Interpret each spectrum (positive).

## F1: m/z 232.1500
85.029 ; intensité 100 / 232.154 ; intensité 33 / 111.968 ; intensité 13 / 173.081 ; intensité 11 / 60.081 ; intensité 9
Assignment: By mass alone: 60.081 C3H10N+. No confident formula. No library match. RT 0.8 min.

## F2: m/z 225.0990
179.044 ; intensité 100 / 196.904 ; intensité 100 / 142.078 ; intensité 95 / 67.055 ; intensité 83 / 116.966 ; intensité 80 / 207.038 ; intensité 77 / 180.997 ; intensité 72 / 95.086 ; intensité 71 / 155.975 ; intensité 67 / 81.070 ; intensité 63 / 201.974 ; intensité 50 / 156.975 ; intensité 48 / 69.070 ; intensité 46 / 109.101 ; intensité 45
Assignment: Likely inorganic or metal-containing ion. This scan alone may not settle the call. Confidence 0.78. RT 0.8 min.

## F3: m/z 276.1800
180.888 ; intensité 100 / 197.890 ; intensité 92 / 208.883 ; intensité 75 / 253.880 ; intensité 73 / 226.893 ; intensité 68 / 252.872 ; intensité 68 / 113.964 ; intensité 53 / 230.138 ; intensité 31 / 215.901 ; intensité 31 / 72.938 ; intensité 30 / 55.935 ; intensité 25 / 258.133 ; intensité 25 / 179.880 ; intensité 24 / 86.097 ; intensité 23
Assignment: Likely inorganic or metal-containing ion. Confidence 0.80. RT 0.9 min.

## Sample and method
Mass spectrometer: Q Exactive
Preparation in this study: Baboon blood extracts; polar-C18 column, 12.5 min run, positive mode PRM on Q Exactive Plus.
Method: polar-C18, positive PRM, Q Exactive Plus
Run type: pooled QC
Dataset: Massive UTEP BB Pos PRM 04192019
MassIVE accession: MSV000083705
